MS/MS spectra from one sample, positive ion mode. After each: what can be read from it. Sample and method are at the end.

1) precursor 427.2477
90.9765	5
109.1001	6
127.1110	5
167.1064	33
168.1096	10
171.0064	13
189.0191	23
207.0282	4	C8H8NaO5+
210.1929	3
301.1445	19
302.1442	12
315.1231	64	C16H20NaO5+ loss of C8H16
316.1277	5
357.1525	4
360.0318	4
371.1798	4
425.3577	4
427.2464	100	C24H36NaO5+ (precursor)
Assignment: Best ion formula, uncertain: C24H36NaO5+. A better scan would help confirm this. (p = 0.89). Retention 415 s.
Possible structures for C24H36O5 [M+Na]+ (probability): 2-O-octanoyl 1-O-octyl benzene-1,2-dicarboxylate, CCCCCCCCOC(=O)c1ccccc1C(=O)OC(=O)CCCCCCC, p=16% | none of these, p=84%

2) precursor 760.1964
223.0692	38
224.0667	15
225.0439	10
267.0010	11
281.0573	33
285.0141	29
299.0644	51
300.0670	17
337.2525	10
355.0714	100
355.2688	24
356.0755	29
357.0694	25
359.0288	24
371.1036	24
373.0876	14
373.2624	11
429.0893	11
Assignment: Reads as siloxane background ion. (p = 0.95). Retention 405 s.

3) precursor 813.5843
119.0842	8
160.1191	7
161.1349	12
163.1096	9
195.1014	9
211.1498	8	C16H19+
255.2173	6
319.2476	11
327.2368	7
337.2557	33	C24H33O+
355.2676	39
356.2683	11
369.2807	100	C25H37O2+
370.2838	33
371.2722	6
374.2846	6
387.2902	50	C25H39O3+
388.2960	9
Assignment: Best ion formula, uncertain: C49H81O9+. A better scan would help confirm this. (p = 0.70). Retention 421 s.
Possible structures for C49H80O9 [M+H]+ (probability): COC(=O)CCC(C)C1CCC2C3C(O)CC4CC(OC(=O)CCC(C)C5CCC6C7C(O)CC8CC(O)CCC8(C)C7CC(O)C56C)CCC4(C)C3CC(O)C12C, p=25% | CCCC(C)C1CCC2C3C(O)CC4(C(=O)OC5CCC6(C)C(C5)CC(O)C5C6CC(O)C6(C)C(C(C)CCC(=O)O)CCC56)CC(O)CCC4(C)C3CC(O)C12C, p=17% | none of these, p=58%

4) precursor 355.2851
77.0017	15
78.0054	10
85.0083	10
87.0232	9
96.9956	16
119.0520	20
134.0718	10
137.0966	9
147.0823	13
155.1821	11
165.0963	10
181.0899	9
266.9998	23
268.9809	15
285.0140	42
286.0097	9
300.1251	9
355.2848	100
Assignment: By mass alone: 134.0718 C7H8N3+. Formula: undetermined. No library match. Retention 407 s.

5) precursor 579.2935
95.0833	3
133.1019	4	C10H13+
137.0985	2
225.0406	2	C10H9O6+
335.1768	2
347.1761	3
379.2912	3
423.2708	2
461.2801	4
479.3137	3	C29H44NaO4+ loss of C3O4
490.2717	4
507.2720	17	C29H40NaO6+ loss of C3H4O2
508.2802	2	C29H41NaO6+•
521.3021	4
576.3685	3
576.4194	2
577.4441	3
579.2939	100	C32H44NaO8+ (precursor)
Assignment: Best ion formula, uncertain: C32H44NaO8+. (p = 0.86). Retention 417 s.

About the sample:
Mass spectrometer: maXis
Run details: method: maXis Q-ToF LC-MS/MS; run type: standard; material: synthetic conjugated bile acid mixture (bile acids CA, CDCA, DCA, HDCA, UDCA, muricholic acids with amino acids)
Project: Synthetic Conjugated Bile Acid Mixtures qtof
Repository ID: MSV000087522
